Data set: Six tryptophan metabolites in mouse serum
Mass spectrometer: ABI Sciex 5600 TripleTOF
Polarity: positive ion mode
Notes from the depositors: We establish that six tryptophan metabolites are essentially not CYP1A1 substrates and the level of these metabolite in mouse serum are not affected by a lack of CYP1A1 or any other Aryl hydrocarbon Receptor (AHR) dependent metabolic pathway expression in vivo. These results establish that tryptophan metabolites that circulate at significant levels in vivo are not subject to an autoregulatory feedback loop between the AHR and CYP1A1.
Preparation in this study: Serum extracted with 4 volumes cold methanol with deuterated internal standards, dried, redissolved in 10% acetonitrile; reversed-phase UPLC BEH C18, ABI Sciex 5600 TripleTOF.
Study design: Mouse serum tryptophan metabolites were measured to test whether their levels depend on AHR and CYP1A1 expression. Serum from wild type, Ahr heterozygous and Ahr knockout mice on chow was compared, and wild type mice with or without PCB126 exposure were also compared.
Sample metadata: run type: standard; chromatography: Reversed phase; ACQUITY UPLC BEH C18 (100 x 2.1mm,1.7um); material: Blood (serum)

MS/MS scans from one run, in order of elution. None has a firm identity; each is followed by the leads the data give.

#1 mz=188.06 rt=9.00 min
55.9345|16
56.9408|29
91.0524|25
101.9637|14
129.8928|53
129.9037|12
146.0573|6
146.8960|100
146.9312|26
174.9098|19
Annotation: Reads as inorganic or metal-containing ion. Confidence 0.80.

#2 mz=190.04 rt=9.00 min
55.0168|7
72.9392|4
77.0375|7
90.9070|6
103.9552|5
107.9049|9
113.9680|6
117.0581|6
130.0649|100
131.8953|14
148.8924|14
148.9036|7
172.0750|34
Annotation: Reads as inorganic or metal-containing ion. A better scan would help confirm this. Confidence 0.78.

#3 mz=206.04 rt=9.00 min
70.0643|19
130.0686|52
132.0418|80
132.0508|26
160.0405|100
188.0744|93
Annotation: Reads as inorganic or metal-containing ion. A better scan would help confirm this. Confidence 0.78.
